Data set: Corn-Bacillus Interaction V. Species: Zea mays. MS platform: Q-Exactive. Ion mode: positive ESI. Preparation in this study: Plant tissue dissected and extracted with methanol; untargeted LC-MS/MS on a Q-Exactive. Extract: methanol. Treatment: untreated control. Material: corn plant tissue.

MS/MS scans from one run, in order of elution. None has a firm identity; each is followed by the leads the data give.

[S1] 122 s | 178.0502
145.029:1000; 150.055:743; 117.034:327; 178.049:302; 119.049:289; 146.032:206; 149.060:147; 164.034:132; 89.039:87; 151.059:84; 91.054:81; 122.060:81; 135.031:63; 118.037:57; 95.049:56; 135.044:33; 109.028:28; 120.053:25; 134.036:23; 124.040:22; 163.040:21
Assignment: Ion formula probably C9H8NO3+. A better scan would help confirm this.
Fragment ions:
89.039 = C7H5+ loss of C2H3NO3
91.054 = C7H7+ loss of C2HNO3
95.049 = C6H7O+ loss of C3HNO2
117.034 = C8H5O+ loss of CH3NO2
119.049 = C8H7O+ loss of CHNO2
122.060 = C7H8NO+ loss of C2O2
150.055 = C8H8NO2+ loss of CO
164.034 = C8H6NO3+ loss of CH2
178.049 = C9H8NO3+ precursor

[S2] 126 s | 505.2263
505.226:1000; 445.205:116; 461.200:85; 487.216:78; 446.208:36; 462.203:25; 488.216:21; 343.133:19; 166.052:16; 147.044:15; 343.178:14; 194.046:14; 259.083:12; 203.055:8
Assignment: Precursor loses H2O to 487.216, C2H4O2 to 445.205.

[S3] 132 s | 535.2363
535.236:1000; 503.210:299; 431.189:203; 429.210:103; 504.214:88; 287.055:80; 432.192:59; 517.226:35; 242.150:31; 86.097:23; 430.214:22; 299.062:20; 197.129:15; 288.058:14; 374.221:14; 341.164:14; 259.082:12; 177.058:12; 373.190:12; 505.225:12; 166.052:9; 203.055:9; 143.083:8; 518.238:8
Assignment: Likely formula C22H40O13 ([M+Na]+, ion C22H40NaO13+). Another ion of the same compound would help confirm this.
Fragment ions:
259.082 = C11H15O7+
299.062 = C9H15O11+
503.210 = C21H36NaO12+ loss of CH4O
517.226 = C22H38NaO12+ loss of H2O
535.236 = C22H40NaO13+ precursor

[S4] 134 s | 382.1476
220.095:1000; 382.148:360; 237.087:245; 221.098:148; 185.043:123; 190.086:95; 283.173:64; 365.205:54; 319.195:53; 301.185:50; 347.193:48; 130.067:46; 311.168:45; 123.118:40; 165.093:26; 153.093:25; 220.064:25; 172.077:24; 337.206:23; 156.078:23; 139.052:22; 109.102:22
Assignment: Likely formula C16H25NO8 ([M+Na]+, ion C16H25NNaO8+).
Fragment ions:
185.043 = C6H10NaO5+
190.086 = C11H12NO2+
220.095 = C10H15NNaO3+
382.148 = C16H25NNaO8+ precursor

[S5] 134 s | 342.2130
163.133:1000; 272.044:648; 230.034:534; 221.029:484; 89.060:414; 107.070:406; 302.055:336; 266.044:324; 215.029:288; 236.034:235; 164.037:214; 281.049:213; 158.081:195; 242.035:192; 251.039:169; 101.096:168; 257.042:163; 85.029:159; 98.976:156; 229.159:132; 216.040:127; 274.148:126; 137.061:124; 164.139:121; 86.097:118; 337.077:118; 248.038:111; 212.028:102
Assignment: Low-mass fragments fit 163.133 C8H19O3+, 107.070 C4H11O3+, 89.060 C4H9O2+, 86.097 C5H12N+, 85.029 C4H5O2+.

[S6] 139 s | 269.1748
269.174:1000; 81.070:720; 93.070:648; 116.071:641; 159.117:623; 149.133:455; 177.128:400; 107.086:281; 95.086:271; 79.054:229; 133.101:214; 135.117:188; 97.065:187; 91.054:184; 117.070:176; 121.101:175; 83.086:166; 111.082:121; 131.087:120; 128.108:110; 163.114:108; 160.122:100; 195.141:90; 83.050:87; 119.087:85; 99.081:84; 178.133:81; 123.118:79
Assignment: Low-mass fragments fit 149.133 C11H17+, 135.117 C10H15+, 133.101 C10H13+, 107.086 C8H11+, 99.081 C6H11O+, 95.086 C7H11+, 93.070 C7H9+, 91.054 C7H7+, 83.086 C6H11+, 83.050 C5H7O+, 81.070 C6H9+, 79.054 C6H7+.

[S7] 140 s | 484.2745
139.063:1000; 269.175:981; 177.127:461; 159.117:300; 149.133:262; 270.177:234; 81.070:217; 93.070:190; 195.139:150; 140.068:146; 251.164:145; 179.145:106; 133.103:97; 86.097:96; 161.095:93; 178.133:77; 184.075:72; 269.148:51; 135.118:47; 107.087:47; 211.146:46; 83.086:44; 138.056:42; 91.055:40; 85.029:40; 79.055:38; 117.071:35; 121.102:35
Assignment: Low-mass fragments fit 159.117 C12H15+, 149.133 C11H17+, 93.070 C7H9+, 86.097 C5H12N+, 81.070 C6H9+.

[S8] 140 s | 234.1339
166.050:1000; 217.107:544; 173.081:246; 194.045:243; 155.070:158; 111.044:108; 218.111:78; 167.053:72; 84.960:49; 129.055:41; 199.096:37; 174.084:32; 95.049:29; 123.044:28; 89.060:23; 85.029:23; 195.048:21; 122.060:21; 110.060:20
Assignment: Composition C10H20NO5+; not identified further. Some main peaks are unassigned, so the spectrum may be mixed.

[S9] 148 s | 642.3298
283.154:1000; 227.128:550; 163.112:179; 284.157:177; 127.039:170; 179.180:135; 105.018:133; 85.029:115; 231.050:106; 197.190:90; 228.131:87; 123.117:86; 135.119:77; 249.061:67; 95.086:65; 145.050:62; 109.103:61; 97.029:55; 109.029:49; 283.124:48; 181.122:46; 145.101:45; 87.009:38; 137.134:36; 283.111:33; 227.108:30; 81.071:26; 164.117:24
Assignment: Likely formula C28H48O15 ([M+NH4]+, ion C28H52NO15+). A better scan would help confirm this.
Fragment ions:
85.029 = C4H5O2+
95.086 = C7H11+
97.029 = C5H5O2+
105.018 = C3H5O4+
109.029 = C6H5O2+
123.117 = C9H15+
127.039 = C6H7O3+
145.050 = C6H9O4+
145.101 = C11H13+
163.112 = C11H15O+
179.180 = C13H23+
181.122 = C11H17O2+
197.190 = C13H25O+
227.128 = C12H19O4+
231.050 = C9H11O7+
249.061 = C9H13O8+
283.154 = C15H23O5+

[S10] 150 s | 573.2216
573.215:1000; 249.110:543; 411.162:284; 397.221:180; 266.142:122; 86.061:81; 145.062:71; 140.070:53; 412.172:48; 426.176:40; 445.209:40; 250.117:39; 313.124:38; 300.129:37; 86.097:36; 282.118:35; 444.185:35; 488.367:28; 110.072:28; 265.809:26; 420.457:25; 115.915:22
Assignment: Low-mass fragments fit 86.097 C5H12N+, 86.061 C4H8NO+.

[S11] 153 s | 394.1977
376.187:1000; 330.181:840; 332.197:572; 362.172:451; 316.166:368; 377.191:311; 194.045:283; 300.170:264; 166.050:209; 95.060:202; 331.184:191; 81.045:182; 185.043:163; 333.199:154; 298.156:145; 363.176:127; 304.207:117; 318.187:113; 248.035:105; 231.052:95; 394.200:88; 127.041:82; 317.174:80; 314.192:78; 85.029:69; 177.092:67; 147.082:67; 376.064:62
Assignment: Precursor loses H2O to 376.187, CH4O to 362.172, CH2O2 + H2O to 330.181. Formula candidates: C19H28N3O6+ (score 0.68, explains 73%). Top candidate: [M+H]+ of C19H27N3O6. Assuming C19H28N3O6+: peaks explained: 376.187 C19H26N3O5+, 362.172 C18H24N3O5+, 332.197 C18H26N3O3+, 330.181 C18H24N3O3+, 316.166 C17H22N3O3+, 300.170 C17H22N3O2+, 298.156 C17H20N3O2+, 194.045 C9H8NO4+, 177.092 C11H13O2+, 166.050 C8H8NO3+, 95.060 C5H7N2+, 85.029 C4H5O2+, 81.045 C4H5N2+.

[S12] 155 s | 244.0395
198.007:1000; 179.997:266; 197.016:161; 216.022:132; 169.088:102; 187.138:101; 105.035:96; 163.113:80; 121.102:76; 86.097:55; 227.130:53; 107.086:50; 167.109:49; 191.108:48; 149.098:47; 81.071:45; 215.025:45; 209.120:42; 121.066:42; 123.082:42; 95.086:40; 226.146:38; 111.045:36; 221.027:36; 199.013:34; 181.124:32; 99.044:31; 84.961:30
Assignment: Unassigned.

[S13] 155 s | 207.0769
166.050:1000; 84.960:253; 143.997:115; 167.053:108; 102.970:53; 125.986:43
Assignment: Ion formula probably C10H11N2O3+. Another ion of the same compound would help confirm this.
Fragment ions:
166.050 = C8H8NO3+ loss of C2H3N

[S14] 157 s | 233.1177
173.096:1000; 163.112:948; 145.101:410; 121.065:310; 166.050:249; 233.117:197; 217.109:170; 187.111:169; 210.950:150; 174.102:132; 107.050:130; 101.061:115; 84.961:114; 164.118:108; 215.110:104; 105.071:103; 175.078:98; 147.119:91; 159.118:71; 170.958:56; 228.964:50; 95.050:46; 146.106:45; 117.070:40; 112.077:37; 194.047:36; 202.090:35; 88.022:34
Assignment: Ion formula probably C14H17O3+. May be an in-source fragment.
Fragment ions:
95.050 = C6H7O+
107.050 = C7H7O+
121.065 = C8H9O+
145.101 = C11H13+ loss of C3H4O3
159.118 = C12H15+ loss of C2H2O3
163.112 = C11H15O+ loss of C3H2O2
173.096 = C12H13O+ loss of C2H4O2
187.111 = C13H15O+ loss of CH2O2
233.117 = C14H17O3+ precursor

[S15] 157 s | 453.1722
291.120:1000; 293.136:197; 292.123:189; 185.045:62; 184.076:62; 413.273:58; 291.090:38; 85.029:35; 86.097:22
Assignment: Ion formula probably C20H30NaO10+.
Fragment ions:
185.045 = C8H9O5+
291.120 = C14H20NaO5+
293.136 = C14H22NaO5+

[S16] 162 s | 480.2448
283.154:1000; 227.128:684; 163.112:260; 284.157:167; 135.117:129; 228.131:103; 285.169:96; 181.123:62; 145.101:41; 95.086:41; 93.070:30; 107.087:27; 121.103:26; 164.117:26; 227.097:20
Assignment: Ion formula probably C21H38NO11+.
Fragment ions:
95.086 = C7H11+
135.117 = C10H15+
145.101 = C11H13+
163.112 = C11H15O+
181.123 = C11H17O2+
227.128 = C12H19O4+
283.154 = C15H23O5+
285.169 = C15H25O5+

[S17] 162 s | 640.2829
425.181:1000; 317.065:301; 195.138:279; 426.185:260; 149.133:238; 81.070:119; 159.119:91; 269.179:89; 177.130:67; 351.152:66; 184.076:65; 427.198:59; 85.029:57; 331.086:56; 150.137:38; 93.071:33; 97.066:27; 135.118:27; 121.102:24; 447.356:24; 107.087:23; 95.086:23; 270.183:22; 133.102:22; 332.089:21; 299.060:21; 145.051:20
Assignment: Low-mass fragments fit 149.133 C11H17+, 85.029 C4H5O2+, 81.070 C6H9+.

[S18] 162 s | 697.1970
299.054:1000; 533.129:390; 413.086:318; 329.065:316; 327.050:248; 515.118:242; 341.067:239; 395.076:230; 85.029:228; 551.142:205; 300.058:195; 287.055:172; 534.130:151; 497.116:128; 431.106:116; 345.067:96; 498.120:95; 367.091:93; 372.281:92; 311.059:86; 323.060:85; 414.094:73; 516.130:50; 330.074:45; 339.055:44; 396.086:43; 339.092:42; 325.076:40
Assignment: Ion formula probably C31H37O18+.
Fragment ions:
85.029 = C4H5O2+
287.055 = C15H11O6+
299.054 = C16H11O6+
323.060 = C11H15O11+
325.076 = C11H17O11+
327.050 = C17H11O7+
329.065 = C17H13O7+
339.055 = C11H15O12+
339.092 = C12H19O11+
341.067 = C18H13O7+
345.067 = C10H17O13+
395.076 = C21H15O8+
413.086 = C21H17O9+
431.106 = C14H23O15+
497.116 = C18H25O16+
515.118 = C25H23O12+
533.129 = C25H25O13+
551.142 = C25H27O14+

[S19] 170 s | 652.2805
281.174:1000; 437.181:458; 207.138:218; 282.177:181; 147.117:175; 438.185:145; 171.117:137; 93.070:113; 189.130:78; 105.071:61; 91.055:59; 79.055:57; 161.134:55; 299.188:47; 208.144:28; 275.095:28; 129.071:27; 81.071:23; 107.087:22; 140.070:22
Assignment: Low-mass fragments fit 171.117 C13H15+, 147.117 C11H15+, 93.070 C7H9+, 91.055 C7H7+, 79.055 C6H7+.
